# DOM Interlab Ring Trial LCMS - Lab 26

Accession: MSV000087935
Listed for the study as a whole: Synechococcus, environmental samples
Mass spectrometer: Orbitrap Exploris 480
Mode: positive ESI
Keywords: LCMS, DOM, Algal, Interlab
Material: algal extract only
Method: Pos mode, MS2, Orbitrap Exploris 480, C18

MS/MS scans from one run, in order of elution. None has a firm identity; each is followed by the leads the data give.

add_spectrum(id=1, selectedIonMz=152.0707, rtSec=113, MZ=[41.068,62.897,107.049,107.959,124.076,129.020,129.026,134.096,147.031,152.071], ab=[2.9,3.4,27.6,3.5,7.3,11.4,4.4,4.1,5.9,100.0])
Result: Ion C8H10NO2+, likely [M+H]+ of C8H9NO2; structure open.

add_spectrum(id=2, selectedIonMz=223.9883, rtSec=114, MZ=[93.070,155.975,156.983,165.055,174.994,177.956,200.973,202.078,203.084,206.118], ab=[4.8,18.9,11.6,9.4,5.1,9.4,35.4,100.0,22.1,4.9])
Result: Likely metal adduct ion.

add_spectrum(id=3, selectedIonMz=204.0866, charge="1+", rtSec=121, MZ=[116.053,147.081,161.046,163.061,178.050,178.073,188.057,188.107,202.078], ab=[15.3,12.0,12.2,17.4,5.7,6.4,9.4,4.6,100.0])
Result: Composition C8H14NO5+; not identified further. A better scan would help confirm this. Some main peaks are unassigned, so the spectrum may be mixed.

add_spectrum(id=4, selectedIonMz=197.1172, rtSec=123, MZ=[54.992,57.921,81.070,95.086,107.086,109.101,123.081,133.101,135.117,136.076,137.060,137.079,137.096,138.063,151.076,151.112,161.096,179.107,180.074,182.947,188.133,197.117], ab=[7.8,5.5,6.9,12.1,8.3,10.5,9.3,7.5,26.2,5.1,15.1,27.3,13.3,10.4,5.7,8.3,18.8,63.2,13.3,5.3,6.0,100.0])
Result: [M+H]+ of C11H16O3; probably Loliolide, CC1(C)CC(O)CC2(C)OC(=O)C=C12 or a near isomer.
Structure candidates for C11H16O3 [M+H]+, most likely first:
  Loliolide, CC1(C)CC(O)CC2(C)OC(=O)C=C12 0.41
  something else 0.59
Assigned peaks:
  m/z 81.070 C6H9+
  m/z 95.086 C7H11+
  m/z 107.086 C8H11+
  m/z 109.101 C8H13+
  m/z 123.081 C8H11O+
  m/z 133.101 C10H13+
  m/z 135.117 C10H15+
  m/z 137.060 C8H9O2+
  m/z 137.096 C9H13O+
  m/z 151.076 C9H11O2+
  m/z 151.112 C10H15O+
  m/z 161.096 C11H13O+
  m/z 179.107 C11H15O2+
  m/z 197.117 C11H17O3+ precursor

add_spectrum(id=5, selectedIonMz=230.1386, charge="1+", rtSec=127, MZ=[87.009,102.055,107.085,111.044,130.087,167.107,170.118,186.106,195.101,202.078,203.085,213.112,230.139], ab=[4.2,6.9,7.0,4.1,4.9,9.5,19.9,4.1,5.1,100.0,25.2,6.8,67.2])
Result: Tentative composition C11H20NO4+. Some main peaks are unassigned, so the spectrum may be mixed.

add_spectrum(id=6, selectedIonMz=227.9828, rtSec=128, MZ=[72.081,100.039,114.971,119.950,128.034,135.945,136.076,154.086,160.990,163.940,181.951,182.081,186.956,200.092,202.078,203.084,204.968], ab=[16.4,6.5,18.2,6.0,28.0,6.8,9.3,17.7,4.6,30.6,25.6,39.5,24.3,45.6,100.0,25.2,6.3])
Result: Likely inorganic or metal-containing ion.

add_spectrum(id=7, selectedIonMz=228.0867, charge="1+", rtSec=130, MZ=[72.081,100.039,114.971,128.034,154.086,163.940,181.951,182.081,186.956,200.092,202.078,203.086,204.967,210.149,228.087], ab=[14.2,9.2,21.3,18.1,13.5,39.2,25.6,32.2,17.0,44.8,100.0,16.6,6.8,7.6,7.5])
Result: Neutral losses: CO to 200.092, CH2O2 to 182.081, C2H2O3 to 154.086. By mass alone: 154.086 C8H12NO2+, 128.034 C5H6NO3+, 100.039 C4H6NO2+, 72.081 C4H10N+.

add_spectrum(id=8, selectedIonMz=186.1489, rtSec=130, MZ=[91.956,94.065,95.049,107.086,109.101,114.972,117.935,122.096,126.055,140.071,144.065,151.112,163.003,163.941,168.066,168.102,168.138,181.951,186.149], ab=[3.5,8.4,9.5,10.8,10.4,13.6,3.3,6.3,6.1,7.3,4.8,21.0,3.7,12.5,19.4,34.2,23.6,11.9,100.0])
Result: Composition C10H20NO2+; not identified further.

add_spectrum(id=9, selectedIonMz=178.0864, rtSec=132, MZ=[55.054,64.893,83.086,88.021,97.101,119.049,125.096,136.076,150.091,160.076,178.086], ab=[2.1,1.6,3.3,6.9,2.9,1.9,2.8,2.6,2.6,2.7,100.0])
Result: Composition C10H12NO2+; not identified further.

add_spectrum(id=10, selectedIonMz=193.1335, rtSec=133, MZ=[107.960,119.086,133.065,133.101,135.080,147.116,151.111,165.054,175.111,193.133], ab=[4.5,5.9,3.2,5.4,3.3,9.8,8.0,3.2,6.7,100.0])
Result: Ion C11H17N2O+, likely [M+H]+ of C11H16N2O; structure open.
Assigned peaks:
  m/z 119.086 C9H11+
  m/z 133.065 C9H9O+
  m/z 133.101 C10H13+
  m/z 135.080 C9H11O+
  m/z 151.111 C10H15O+
  m/z 193.133 C11H17N2O+ precursor

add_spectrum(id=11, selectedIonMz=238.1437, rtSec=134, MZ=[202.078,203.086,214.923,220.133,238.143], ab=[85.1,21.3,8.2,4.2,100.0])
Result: Composition C13H20NO3+; not identified further. Another ion of the same compound would help confirm this. Some main peaks are unassigned, so the spectrum may be mixed.

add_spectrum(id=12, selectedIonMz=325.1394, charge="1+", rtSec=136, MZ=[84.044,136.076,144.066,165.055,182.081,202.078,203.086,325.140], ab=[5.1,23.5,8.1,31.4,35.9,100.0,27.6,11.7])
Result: Ion C15H21N2O6+, likely [M+H]+ of C15H20N2O6; structure open. Some main peaks are unassigned, so the spectrum may be mixed.

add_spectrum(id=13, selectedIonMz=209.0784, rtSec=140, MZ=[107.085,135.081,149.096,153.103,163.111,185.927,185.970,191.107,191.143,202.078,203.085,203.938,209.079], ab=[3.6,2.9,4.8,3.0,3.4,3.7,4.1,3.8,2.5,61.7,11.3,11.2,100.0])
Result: By mass alone: 107.085 C8H11+.

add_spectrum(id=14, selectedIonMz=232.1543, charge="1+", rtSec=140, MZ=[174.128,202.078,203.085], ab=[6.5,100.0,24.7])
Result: Composition C11H22NO4+; not identified further. Another ion of the same compound would help confirm this. Some main peaks are unassigned, so the spectrum may be mixed.

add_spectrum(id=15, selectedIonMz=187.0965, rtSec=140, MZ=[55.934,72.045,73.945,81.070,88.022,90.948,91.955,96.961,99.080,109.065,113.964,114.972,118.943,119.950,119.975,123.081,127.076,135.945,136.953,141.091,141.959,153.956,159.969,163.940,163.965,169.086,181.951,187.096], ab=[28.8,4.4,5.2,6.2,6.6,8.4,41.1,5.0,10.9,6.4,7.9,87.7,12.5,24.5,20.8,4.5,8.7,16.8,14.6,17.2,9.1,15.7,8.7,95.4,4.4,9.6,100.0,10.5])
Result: Tentative composition C9H15O4+. Another ion of the same compound would help confirm this. Some main peaks are unassigned, so the spectrum may be mixed.

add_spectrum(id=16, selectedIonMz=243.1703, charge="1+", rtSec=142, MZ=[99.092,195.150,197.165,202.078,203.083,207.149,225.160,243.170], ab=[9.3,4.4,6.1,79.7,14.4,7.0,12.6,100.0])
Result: Neutral losses: H2O to 225.160. By mass alone: 99.092 C5H11N2+.

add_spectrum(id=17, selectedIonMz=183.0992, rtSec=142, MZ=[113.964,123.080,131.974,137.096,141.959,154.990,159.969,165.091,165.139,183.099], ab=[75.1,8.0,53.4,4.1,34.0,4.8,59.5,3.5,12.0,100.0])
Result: Tentative composition C6H11N6O+. The call may need more than this one scan. Some main peaks are unassigned, so the spectrum may be mixed.

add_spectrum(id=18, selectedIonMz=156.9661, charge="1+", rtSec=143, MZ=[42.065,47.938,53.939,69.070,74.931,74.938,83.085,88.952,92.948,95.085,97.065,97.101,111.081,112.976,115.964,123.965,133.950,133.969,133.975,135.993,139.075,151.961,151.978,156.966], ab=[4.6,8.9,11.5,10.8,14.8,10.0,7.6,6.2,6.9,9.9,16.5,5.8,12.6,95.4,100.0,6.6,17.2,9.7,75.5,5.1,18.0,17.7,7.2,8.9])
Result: Likely inorganic or metal-containing ion.

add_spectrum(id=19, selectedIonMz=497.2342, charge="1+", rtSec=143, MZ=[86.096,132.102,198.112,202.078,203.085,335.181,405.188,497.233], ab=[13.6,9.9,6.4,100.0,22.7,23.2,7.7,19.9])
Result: Neutral losses: C6H10O5 to 335.181. By mass alone: 132.102 C6H14NO2+, 86.096 C5H12N+.
